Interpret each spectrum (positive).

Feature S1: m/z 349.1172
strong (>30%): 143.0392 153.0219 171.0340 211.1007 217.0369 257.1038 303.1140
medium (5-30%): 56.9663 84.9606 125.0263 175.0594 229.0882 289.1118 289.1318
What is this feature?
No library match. Formula candidates: C12H21N4O6S+ (score 0.14, explains 87%). Mass differences fit CH2O2 to 303.1140. Elutes at 6.9 min.

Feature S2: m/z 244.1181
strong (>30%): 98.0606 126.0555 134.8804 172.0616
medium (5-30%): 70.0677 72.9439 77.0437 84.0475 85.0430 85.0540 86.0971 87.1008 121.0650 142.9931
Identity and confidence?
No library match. No confident formula. Mass differences fit C6H10O4 to 98.0606. By mass alone: 86.0971 C5H12N+. Elutes at 7.0 min.

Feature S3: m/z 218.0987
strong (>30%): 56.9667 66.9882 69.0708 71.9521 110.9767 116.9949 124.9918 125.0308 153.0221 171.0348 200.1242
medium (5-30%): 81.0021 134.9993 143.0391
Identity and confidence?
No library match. No confident formula. By mass alone: 69.0708 C5H9+. Elutes at 6.8 min.

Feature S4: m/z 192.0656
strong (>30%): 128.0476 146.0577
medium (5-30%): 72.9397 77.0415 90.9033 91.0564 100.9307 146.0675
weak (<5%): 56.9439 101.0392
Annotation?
Tentative composition C10H10NO3+. The call may need more than this one scan. Elutes at 6.9 min.

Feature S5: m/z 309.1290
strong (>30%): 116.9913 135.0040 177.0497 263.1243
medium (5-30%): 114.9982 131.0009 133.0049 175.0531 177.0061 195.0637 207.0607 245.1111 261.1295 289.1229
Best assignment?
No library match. No confident formula. Mass differences fit HF to 289.1229, CH2O2 to 263.1243. Elutes at 6.8 min.

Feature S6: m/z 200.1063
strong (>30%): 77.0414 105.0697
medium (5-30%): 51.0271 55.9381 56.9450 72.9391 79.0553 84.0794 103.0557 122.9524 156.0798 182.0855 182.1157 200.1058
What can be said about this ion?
Tentative composition C13H14NO+. The call may need more than this one scan. Elutes at 6.7 min.

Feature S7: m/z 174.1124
strong (>30%): 86.0955 [C5H12N+ (C3H4O3 lost)]
medium (5-30%): 57.0593 69.0708 [C5H9+ (C3H7NO3 lost)] 77.0358 91.9050 129.0516 144.0739 145.0834
weak (<5%): 56.0512 117.0633 128.1074 [C7H14NO+ (CH2O2 lost)] 132.0970 145.0733
What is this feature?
Ion C8H16NO3+, likely [M+H]+ of C8H15NO3; structure open. A better scan would help confirm this. Elutes at 7.1 min.
Possible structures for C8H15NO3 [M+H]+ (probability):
N-Acetyl-allo-isoleucine, CCC(C)C(NC(C)=O)C(=O)O 47%
N-acetyl-l-leucine, CC(=O)NC(CC(C)C)C(=O)O 3%
N-acetyl-d-norleucine, CCCCC(NC(C)=O)C(=O)O 3%
none of these 47%

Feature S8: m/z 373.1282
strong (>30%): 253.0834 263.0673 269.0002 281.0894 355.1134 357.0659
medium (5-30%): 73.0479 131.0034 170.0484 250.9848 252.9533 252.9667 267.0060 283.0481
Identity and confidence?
Tentative composition C20H21O7+. A better scan would help confirm this. Some main peaks are unassigned, so the spectrum may be mixed. Elutes at 7.2 min.

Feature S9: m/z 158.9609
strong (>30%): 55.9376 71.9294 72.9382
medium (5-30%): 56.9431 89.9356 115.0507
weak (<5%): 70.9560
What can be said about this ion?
Reads as inorganic or metal-containing ion. Elutes at 7.0 min.

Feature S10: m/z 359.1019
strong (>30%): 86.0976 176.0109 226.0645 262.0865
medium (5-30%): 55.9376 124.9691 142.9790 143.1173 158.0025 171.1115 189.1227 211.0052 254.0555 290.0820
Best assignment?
Probably not a sample metabolite as such: iron adduct ion, FeC14H25NO6+. Elutes at 6.8 min.

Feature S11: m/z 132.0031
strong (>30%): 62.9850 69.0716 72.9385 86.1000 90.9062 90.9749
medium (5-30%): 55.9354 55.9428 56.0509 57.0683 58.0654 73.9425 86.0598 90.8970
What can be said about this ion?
Reads as inorganic or metal-containing ion. Elutes at 7.1 min.

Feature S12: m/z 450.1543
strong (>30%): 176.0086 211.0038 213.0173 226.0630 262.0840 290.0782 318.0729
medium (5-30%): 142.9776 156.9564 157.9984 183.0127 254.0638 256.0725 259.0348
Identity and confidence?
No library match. Formula candidates: C20H29NNaO7S+ (score 0.10, explains 93%). Elutes at 6.8 min.

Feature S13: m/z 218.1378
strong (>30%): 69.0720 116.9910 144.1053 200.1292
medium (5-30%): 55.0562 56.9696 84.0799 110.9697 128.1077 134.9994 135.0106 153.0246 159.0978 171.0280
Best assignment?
Ion formula C10H20NO4+; adduct and structure open. Some main peaks are unassigned, so the spectrum may be mixed. Elutes at 7.0 min.

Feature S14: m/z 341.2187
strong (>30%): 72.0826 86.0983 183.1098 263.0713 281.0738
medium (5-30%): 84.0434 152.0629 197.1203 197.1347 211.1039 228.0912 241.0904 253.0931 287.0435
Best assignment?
Tentative composition C16H29N4O4+. Some main peaks are unassigned, so the spectrum may be mixed. Elutes at 7.1 min.

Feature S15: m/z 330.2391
strong (>30%): 72.0815 [C4H10N+] 86.0970 [C5H12N+] 185.1642 [C10H21N2O+ (C6H11NO3 lost)]
medium (5-30%): 55.0572 69.0725 213.1570 231.1690
weak (<5%): 157.1685 185.0692 313.0938
Identity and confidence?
Tentatively Val-Val-Ile, CCC(C)C(NC(=O)C(NC(=O)C(N)C(C)C)C(C)C)C(=O)O or a related isomer (C16H31N3O4, [M+H]+). Elutes at 7.0 min.
Possible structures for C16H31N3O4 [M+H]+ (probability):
Val-Val-Ile, CCC(C)C(NC(=O)C(NC(=O)C(N)C(C)C)C(C)C)C(=O)O 15%
Val-Ile-Val, CCC(C)C(NC(=O)C(N)C(C)C)C(=O)NC(C(=O)O)C(C)C 13%
none of these 72%

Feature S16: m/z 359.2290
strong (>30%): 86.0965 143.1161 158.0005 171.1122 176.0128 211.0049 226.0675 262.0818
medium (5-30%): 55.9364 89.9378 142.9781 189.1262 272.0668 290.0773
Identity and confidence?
Tentative composition C16H31N4O5+. A better scan would help confirm this. Some main peaks are unassigned, so the spectrum may be mixed. Elutes at 6.8 min.

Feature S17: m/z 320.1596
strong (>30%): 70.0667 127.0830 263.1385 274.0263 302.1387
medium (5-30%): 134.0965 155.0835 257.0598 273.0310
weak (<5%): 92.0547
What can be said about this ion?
Tentative composition C16H22N3O4+. Some main peaks are unassigned, so the spectrum may be mixed. Elutes at 6.7 min.

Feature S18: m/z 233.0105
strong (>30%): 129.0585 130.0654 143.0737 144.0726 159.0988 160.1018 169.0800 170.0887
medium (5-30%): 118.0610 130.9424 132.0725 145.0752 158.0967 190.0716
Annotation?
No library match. No confident formula. Elutes at 6.8 min.

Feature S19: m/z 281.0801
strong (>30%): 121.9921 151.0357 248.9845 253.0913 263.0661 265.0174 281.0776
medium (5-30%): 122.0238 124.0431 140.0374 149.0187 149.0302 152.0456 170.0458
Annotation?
Tentative composition C17H13O4+. Some main peaks are unassigned, so the spectrum may be mixed. Elutes at 7.1 min.

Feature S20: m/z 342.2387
strong (>30%): 86.0974 [C5H12N+] 116.0703 [C5H10NO2+] 199.1797 [C11H23N2O+ (C6H9NO3 lost)]
medium (5-30%): 69.0718 70.0669 227.1741 229.1520
Best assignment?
Tentatively Ile-Ile-Pro, CCC(C)C(N)C(=O)NC(C(=O)N1CCCC1C(=O)O)C(C)CC or a related isomer (C17H31N3O4, [M+H]+). Likely class: Carboxylic acids and derivatives. Elutes at 7.0 min.
Possible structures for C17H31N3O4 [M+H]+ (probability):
Ile-Ile-Pro, CCC(C)C(N)C(=O)NC(C(=O)N1CCCC1C(=O)O)C(C)CC 13%
Ile-Leu-Pro, CCC(C)C(N)C(=O)NC(CC(C)C)C(=O)N1CCCC1C(=O)O 8%
Leu-Ile-Pro, CCC(C)C(NC(=O)C(N)CC(C)C)C(=O)N1CCCC1C(=O)O 5%
Leu-Leu-Pro, CC(C)CC(N)C(=O)NC(CC(C)C)C(=O)N1CCCC1C(=O)O 5%
none of these 69%

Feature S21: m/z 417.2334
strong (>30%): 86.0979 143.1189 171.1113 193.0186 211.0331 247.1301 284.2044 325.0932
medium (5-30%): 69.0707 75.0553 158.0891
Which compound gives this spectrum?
Tentative composition C18H33N4O7+. The call may need more than this one scan. Elutes at 6.9 min.

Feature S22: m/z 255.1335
strong (>30%): 70.0662 [C4H8N+ (C8H11NO4 lost)] 181.0982 [C9H13N2O2+ (C3H6O2 lost)] 209.0891
medium (5-30%): 55.9362 84.0474 98.9838 125.0772 132.9062 167.9241 191.8745 237.0747
Best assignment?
Ion C12H19N2O4+, likely [M+H]+ of C12H18N2O4; structure open. Likely class: Carboxylic acids and derivatives. Elutes at 7.0 min.
Possible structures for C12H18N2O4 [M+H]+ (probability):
CCOC(=O)C1CCCN1C(=O)C1CCC(=O)N1 14%
CCOC(=O)CCC1NC(=O)C2CCCN2C1=O 9%
none of these 77%

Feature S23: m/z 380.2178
strong (>30%): 86.0977 [C5H12N+] 120.0805 [C8H10N+] 233.1679
medium (5-30%): 69.0740 146.0640 233.1483 [C10H21N2O4+ (C9H9NO lost)] 334.1668 [C18H24NO5+ (CH6N2 lost)] 363.1726
weak (<5%): 170.1027
Annotation?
Ion C19H30N3O5+, likely [M+H]+ of C19H29N3O5; structure open. Elutes at 6.8 min.
Possible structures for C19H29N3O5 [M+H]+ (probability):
Leu-Phe-Thr, CC(C)CC(N)C(=O)NC(Cc1ccccc1)C(=O)NC(C(=O)O)C(C)O 23%
none of these 77%

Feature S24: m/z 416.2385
strong (>30%): 86.0975 [C5H12N+] 128.1059 144.0801 [C10H10N+] 156.0998 174.1117 [C8H16NO3+] 197.1261 243.1332 [C11H19N2O4+ (C8H15NO3 lost)]
medium (5-30%): 84.0466 129.0651 [C5H9N2O2+] 132.1021 [C6H14NO2+] 141.0674 145.0814 173.1061 225.1197
Which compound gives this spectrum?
Ion C19H34N3O7+, likely [M+H]+ of C19H33N3O7; structure open. Elutes at 7.2 min.

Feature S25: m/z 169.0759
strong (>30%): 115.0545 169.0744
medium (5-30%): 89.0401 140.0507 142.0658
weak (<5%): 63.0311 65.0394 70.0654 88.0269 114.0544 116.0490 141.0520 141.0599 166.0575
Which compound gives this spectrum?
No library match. Formula candidates: C11H9N2+ (score 0.93, explains 56%). The first would be C11H8N2 as [M+H]+. Assuming C11H9N2+: fragments: 142.0658 C10H8N+, 140.0507 C10H6N+, 115.0545 C9H7+, 65.0394 C5H5+. Mass differences fit HCN to 142.0658. Elutes at 6.8 min.

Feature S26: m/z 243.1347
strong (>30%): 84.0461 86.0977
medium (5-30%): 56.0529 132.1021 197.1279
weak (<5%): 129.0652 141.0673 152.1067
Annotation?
Ion formula C11H19N2O4+; adduct and structure open. Some main peaks are unassigned, so the spectrum may be mixed. Elutes at 7.2 min.

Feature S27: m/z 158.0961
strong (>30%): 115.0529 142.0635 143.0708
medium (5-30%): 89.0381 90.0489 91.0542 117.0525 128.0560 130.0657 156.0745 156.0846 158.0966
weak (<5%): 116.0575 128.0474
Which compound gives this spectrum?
Tentative composition C11H12N+. May be an in-source fragment. Some main peaks are unassigned, so the spectrum may be mixed. Elutes at 6.8 min.

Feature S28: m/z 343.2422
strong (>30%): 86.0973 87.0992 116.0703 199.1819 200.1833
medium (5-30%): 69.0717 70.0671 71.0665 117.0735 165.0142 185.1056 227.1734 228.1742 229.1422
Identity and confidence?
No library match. No confident formula. By mass alone: 116.0703 C5H10NO2+, 86.0973 C5H12N+. Often a marker: 86.0973 (leucine or isoleucine immonium); isomers are possible. Elutes at 6.9 min.

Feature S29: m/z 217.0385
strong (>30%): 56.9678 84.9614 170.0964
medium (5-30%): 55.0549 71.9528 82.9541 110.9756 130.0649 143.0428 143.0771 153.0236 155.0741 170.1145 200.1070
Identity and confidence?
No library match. No confident formula. Mass differences fit CH2O2 + H2O to 153.0236. By mass alone: 55.0549 C4H7+. Elutes at 6.9 min.

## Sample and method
Source given for the study: vinegar
MS platform: Agilent 5977B,  TripleTOF5600
Material: commercial vinegar
Title: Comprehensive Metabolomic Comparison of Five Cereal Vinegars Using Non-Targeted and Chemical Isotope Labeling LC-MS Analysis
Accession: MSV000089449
